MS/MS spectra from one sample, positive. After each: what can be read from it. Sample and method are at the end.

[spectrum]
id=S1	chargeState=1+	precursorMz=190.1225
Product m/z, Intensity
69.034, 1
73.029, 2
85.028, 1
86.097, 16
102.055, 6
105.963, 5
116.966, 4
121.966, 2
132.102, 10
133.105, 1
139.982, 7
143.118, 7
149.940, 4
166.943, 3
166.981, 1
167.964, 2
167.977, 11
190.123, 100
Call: Best ion formula, uncertain: C12H16NO+. This ion alone may not settle the call. RT 0.6 min.

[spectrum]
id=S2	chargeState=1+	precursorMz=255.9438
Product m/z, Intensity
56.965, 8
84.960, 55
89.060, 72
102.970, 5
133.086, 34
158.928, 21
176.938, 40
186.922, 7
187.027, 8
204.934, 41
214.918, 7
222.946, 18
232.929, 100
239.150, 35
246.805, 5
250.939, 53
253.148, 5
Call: Likely inorganic or metal-containing ion. RT 0.8 min.

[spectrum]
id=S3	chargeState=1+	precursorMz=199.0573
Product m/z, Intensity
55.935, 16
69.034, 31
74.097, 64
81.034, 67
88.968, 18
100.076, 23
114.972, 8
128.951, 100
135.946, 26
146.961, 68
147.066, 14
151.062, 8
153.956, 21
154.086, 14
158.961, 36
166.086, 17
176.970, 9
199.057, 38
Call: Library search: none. No formula scored well. By mass alone: 69.034 C4H5O+. RT 0.6 min.

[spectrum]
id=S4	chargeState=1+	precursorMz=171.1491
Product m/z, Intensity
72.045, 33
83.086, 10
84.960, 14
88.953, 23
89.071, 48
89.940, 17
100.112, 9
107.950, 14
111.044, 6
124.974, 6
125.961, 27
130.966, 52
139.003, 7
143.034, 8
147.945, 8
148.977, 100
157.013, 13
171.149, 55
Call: Best ion formula, uncertain: C9H19N2O+. Much of the strong signal is not assigned to this ion. RT 0.6 min.

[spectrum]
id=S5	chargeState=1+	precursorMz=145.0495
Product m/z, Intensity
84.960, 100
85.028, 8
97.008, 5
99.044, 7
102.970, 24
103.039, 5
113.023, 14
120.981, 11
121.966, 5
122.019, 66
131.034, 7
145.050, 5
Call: Best ion formula, uncertain: C6H9O4+. Much of the strong signal is not assigned to this ion. RT 0.6 min.

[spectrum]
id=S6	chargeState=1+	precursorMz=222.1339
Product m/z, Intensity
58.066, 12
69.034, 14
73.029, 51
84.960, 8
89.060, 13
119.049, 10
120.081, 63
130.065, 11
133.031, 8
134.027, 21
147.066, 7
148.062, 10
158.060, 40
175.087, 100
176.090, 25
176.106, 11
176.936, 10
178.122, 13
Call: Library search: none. No formula scored well. By mass alone: 89.060 C4H9O2+, 73.029 C3H5O2+, 58.066 C3H8N+. RT 0.6 min.

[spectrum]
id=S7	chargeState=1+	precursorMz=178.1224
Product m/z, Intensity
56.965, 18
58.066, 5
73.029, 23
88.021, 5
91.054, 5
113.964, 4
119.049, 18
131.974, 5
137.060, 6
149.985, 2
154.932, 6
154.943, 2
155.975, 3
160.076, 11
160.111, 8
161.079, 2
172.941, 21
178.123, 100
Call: Best ion formula, uncertain: C11H16NO+. RT 0.6 min.

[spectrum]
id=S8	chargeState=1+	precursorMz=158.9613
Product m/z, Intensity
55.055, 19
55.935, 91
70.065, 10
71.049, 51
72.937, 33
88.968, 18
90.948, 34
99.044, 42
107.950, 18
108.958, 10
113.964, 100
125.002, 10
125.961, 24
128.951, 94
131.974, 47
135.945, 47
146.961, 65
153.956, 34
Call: Likely inorganic or metal-containing ion. RT 0.6 min.

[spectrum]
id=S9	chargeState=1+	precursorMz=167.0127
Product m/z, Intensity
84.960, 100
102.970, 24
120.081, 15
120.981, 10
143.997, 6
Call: Likely calcium adduct ion: CaC5H7N2O2+. RT 0.6 min.

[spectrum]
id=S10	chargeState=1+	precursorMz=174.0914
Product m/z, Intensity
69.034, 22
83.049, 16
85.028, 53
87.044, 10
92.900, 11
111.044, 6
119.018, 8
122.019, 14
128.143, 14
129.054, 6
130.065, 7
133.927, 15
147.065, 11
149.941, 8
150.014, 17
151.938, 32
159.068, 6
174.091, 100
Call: Best ion formula, uncertain: C11H12NO+. Much of the strong signal is not assigned to this ion. RT 0.7 min.

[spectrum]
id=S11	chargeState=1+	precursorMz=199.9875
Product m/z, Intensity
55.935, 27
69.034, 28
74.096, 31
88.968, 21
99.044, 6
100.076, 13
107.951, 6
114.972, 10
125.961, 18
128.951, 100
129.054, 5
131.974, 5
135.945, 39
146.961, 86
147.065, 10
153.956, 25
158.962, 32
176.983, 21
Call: Likely inorganic or metal-containing ion. RT 0.7 min.

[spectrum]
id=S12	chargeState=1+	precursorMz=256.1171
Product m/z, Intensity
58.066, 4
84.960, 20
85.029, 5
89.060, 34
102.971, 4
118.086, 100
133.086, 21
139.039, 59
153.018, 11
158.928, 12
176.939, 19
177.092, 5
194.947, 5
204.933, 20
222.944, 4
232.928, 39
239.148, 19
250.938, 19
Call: Best ion formula, uncertain: C12H18NO5+. RT 0.6 min.
Peak formulas, by exact mass: m/z 58.066 C3H8N+ loss of C9H10O5; m/z 85.029 C4H5O2+ loss of C8H13NO3; m/z 89.060 C4H9O2+ loss of C8H9NO3; m/z 118.086 C5H12NO2+ loss of C7H6O3; m/z 133.086 C6H13O3+ loss of C6H5NO2; m/z 139.039 C7H7O3+ loss of C5H11NO2; m/z 153.018 C7H5O4+ loss of C5H13NO; m/z 177.092 C11H13O2+ loss of CH5NO3

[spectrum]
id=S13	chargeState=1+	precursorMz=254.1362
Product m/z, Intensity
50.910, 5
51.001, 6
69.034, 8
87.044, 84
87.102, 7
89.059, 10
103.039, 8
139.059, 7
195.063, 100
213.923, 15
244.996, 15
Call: Best ion formula, uncertain: C11H21NNaO4+. RT 0.6 min.
Peak formulas, by exact mass: m/z 69.034 C4H5O+ loss of C7H16NNaO3; m/z 87.044 C4H7O2+ loss of C7H14NNaO2; m/z 89.059 C4H9O2+ loss of C7H12NNaO2; m/z 103.039 C4H7O3+ loss of C7H14NNaO; m/z 195.063 C8H12NaO4+ loss of C3H9N

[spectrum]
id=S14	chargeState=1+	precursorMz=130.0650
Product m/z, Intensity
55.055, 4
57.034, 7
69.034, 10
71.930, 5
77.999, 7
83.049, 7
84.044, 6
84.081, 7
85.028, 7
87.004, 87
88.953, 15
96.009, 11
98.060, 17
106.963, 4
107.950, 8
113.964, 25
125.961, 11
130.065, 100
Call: Best ion formula, uncertain: C9H8N+. May be an in-source fragment. Much of the strong signal is not assigned to this ion. RT 0.6 min.

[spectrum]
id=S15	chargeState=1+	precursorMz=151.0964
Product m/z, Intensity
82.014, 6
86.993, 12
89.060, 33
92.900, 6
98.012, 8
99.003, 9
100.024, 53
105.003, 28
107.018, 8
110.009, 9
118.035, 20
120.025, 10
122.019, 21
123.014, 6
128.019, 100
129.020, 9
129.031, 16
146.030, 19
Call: The ion is C6H15O4+. This scan alone may not settle the call. Much of the strong signal is not assigned to this ion. RT 0.6 min.

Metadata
Source given for the study: environmental samples
Acquired on: Q Exactive
Preparation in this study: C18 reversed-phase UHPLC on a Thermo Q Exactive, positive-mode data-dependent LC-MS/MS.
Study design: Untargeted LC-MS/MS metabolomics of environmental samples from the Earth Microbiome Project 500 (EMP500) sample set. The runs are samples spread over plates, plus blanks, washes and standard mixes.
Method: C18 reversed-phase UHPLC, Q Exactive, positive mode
Project: EMP 500 Metabolomics
Accession: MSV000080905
